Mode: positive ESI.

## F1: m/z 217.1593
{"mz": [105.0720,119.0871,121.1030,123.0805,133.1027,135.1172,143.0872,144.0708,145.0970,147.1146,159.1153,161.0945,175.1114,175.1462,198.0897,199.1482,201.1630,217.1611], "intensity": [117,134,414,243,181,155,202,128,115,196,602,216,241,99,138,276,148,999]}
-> Losses from the precursor: H2O to 199.1482, C3H6 to 175.1114. Fragments with one fitting formula: 135.1172 C10H15+, 123.0805 C8H11O+. Retention 5.2 min.

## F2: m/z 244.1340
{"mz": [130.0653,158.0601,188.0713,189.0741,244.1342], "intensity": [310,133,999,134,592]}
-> C15H18NO2+; most likely C15H17NO2 as [M+H]+. No structure assigned. Likely class: Quinolines and derivatives. Estimated probability 0.85. Retention 5.3 min.
Fragment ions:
244.1342: C15H18NO2+ precursor
188.0713: C11H10NO2+ (loss of C4H8)
158.0601: C10H8NO+ (loss of C5H10O)
130.0653: C9H8N+
Chance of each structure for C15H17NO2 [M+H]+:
0.46 Atanine, COc1c(CC=C(C)C)c(=O)[nH]c2ccccc12
0.04 2-methoxy-3-(3-methylbut-2-enyl)-1H-quinolin-4-one, COc1[nH]c2ccccc2c(=O)c1CC=C(C)C
0.50 other

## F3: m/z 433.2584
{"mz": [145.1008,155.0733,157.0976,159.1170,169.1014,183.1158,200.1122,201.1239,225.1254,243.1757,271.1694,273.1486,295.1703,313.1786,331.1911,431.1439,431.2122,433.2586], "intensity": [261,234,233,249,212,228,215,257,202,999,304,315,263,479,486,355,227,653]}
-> The ion is C25H37O6+. Retention 5.6 min.

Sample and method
Organism or sample type: Citrus sinensis
Instrument: maXis 4G
Preparation in this study: Leaves extracted with ethanol; LC-MS on a maXis 4G QTOF mass spectrometer.
This injection: extract: ethanol; method: maXis 4G LC-MS; material: leaf
Title: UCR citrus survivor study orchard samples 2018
